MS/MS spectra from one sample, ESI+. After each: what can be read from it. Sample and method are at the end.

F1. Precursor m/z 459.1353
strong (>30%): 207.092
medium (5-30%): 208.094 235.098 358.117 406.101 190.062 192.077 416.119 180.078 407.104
[M+Na]+ of C22H21ClN6O2; best candidate, uncertain: Losartan carboxylic acid, CCCCc1nc(Cl)c(C(=O)O)n1Cc1ccc(-c2ccccc2-c2nn[nH]n2)cc1. Confidence 0.58. Retention time: 309 s.
Annotated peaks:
235.098 = C14H11N4+
Structure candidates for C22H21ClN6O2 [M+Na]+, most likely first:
Losartan carboxylic acid, CCCCc1nc(Cl)c(C(=O)O)n1Cc1ccc(-c2ccccc2-c2nn[nH]n2)cc1: 0.58
something else: 0.42

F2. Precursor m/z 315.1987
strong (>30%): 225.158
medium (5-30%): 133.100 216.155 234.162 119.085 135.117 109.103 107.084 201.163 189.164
Low-mass fragments fit 135.117 C10H15+. Formula: undetermined. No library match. Retention time: 403 s.

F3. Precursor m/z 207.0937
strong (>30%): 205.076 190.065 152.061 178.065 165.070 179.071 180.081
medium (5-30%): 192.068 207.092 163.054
The ion is C14H11N2+. May be an in-source fragment. Confidence 1.00. Retention time: 285 s.
Annotated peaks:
152.061 = C12H8+•
163.054 = C13H7+ (loss of CH4N2)
165.070 = C13H9+ (loss of CH2N2)
178.065 = C13H8N+ (loss of CH3N)
180.081 = C13H10N+ (loss of HCN)
190.065 = C14H8N+ (loss of NH3)
207.092 = C14H11N2+ precursor

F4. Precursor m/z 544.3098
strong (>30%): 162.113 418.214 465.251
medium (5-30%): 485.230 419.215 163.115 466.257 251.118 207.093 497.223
Neutral losses: C3H9N to 485.230. Low-mass fragments fit 162.113 C7H16NO3+. Formula: undetermined. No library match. Retention time: 328 s.

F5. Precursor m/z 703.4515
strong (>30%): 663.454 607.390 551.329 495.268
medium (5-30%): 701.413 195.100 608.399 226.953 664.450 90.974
Best ion formula, uncertain: C42H65NaO5P+. Confidence 0.87. Retention time: 674 s.
Annotated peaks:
551.329 = C34H48O4P+
663.454 = C42H64O4P+ (loss of HNaO)

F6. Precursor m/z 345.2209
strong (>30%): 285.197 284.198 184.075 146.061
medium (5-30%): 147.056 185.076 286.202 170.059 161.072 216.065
Neutral losses: C2H4O2 to 285.197. Formula: undetermined. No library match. Retention time: 322 s.

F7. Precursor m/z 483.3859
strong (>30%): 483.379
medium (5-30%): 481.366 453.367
Likely formula C30H52O3 ([M+Na]+, ion C30H52NaO3+). Retention time: 486 s.

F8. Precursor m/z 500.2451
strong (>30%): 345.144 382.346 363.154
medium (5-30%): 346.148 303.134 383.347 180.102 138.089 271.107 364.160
Best ion formula, uncertain: C26H34N3O7+. This scan alone may not settle the call. Confidence 0.69. Retention time: 270 s.
Annotated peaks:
180.102 = C10H14NO2+
271.107 = C15H15N2O3+
303.134 = C16H19N2O4+
345.144 = C18H21N2O5+
363.154 = C18H23N2O6+

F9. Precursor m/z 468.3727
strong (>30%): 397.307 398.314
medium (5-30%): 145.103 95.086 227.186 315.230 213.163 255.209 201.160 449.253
Likely formula C27H46O5 ([M+NH4]+, ion C27H50NO5+). Retention time: 366 s.

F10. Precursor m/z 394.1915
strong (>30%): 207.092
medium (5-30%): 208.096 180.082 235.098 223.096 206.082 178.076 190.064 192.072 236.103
Likely formula C21H23N5O3 ([M+H]+, ion C21H24N5O3+). Confidence 0.75. Retention time: 304 s.
Annotated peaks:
190.064 = C14H8N+
207.092 = C14H11N2+
223.096 = C10H13N3O3+•
235.098 = C14H11N4+

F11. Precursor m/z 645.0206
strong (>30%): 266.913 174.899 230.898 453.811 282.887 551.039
Reads as inorganic or metal-containing ion. Confidence 0.65. Retention time: 740 s.

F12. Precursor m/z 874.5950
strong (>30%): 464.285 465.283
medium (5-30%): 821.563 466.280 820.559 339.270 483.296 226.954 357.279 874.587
[M+H]+ of C50H83NO9S; a weak lead is CC(CCC(=O)OC1CCC2(C)C(C1)CC(O)C1C2CCC2(C)C(C(C)CCC(=O)NCCS(=O)(=O)O)CCC12)C1CCC2C3C(O)CC4CC(O)CCC4(C)C3CCC12C or something close to it. Class: Steroids and steroid derivatives. Confidence 0.52. Retention time: 490 s.
Annotated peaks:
339.270 = C21H39OS+
357.279 = C24H37O2+
464.285 = C22H42NO9+
466.280 = C25H40NO7+
821.563 = C50H79NO6S+•
874.587 = C50H84NO9S+ precursor
Structure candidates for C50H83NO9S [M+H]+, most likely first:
CC(CCC(=O)OC1CCC2(C)C(CCC3C2CC(O)C2(C)C(C(C)CCC(=O)NCCS(=O)(=O)O)CCC32)C1)C1CCC2C3C(O)CC4CC(O)CCC4(C)C3CCC12C: 0.21
CC(CCC(=O)OC1CCC2(C)C(C1)CC(O)C1C2CCC2(C)C(C(C)CCC(=O)NCCS(=O)(=O)O)CCC12)C1CCC2C3C(O)CC4CC(O)CCC4(C)C3CCC12C: 0.15
CC(CCC(=O)OC1CCC2(C)C(CCC3C2CC(O)C2(C)C(C(C)CCC(=O)NCCS(=O)(=O)O)CCC32)C1)C1CCC2C3CCC4CC(O)CCC4(C)C3CC(O)C12C (in silico): 0.04
CC(CCC(=O)OC1CC2CC(O)CCC2(C)C2CCC3(C)C(C(C)CCC(=O)NCCS(=O)(=O)O)CCC3C12)C1CCC2C3C(O)CC4CC(O)CCC4(C)C3CCC12C: 0.03
something else: 0.57

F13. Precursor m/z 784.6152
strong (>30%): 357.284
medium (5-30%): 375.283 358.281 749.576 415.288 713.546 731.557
The ion is C48H82NO7+. Another ion of the same compound would help confirm this. Retention time: 538 s.

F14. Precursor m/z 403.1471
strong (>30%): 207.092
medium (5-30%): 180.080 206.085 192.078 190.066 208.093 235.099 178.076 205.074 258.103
Best ion formula, uncertain: C22H20ClN6+. Confidence 0.66. Retention time: 264 s.
Annotated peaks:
180.080 = C13H10N+
190.066 = C14H8N+
206.085 = C13H15Cl+•
258.103 = C16H17ClN+
Structure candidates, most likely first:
CCC=Cc1nc(Cl)c(CO)n1Cc1ccc(-c2ccccc2-c2nn[nH]n2)cc1 as [M+H-H2O]+: 0.16
C#CCCc1nc(Cl)c(C)n1Cc1ccc(-c2ccccc2-c2nn[nH]n2)cc1 as [M+H]+ (in silico): 0.07
something else: 0.77

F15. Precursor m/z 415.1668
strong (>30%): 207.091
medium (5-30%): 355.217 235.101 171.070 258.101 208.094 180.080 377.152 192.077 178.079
Best ion formula, uncertain: C21H19N8O2+. Confidence 0.59. Retention time: 409 s.
Annotated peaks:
180.080 = C13H10N+
192.077 = C9H10N3O2+
207.091 = C14H11N2+

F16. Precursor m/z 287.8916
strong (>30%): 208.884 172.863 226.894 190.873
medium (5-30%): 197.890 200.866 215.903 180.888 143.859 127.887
Reads as inorganic or metal-containing ion. Confidence 0.80. Retention time: 737 s.

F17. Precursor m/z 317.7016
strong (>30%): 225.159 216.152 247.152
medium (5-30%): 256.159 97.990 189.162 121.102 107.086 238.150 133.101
Low-mass fragments fit 107.086 C8H11+. Formula: undetermined. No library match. Retention time: 403 s.

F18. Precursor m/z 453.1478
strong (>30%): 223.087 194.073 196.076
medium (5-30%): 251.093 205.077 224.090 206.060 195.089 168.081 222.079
[M+H]+ of C22H21ClN6O3; a weak lead is CCCCc1nc(Cl)c(C(=O)O)n1Cc1ccc(-c2ccc(O)cc2-c2nn[nH]n2)cc1 or something close to it. Class: Benzene and substituted derivatives. Confidence 0.52. Retention time: 285 s.
Annotated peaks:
168.081 = C12H10N+
194.073 = C11H13ClN+
196.076 = C13H10NO+
205.077 = C14H9N2+
206.060 = C14H8NO+
222.079 = C11H13ClN3+
223.087 = C14H11N2O+
251.093 = C14H11N4O+
Structure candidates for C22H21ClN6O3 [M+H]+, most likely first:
CCCCc1nc(Cl)c(C(=O)O)n1Cc1ccc(-c2ccccc2-c2nn[nH]n2)c(O)c1 (in silico): 0.09
CCCCc1nc(Cl)c(C(=O)O)n1Cc1ccc(-c2ccc(O)cc2-c2nn[nH]n2)cc1: 0.08
CCCCc1nc(Cl)c(C(=O)O)n1Cc1ccc(-c2cc(O)ccc2-c2nn[nH]n2)cc1 (in silico): 0.04
something else: 0.79

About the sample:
Organism or sample type: Homo sapiens
MS platform: maXis
Preparation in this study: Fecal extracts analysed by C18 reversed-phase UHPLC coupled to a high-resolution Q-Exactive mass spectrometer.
Sample metadata: clinical group: Crohn's disease; material: feces
Data set: IBD Severity Part 2 Human Samples
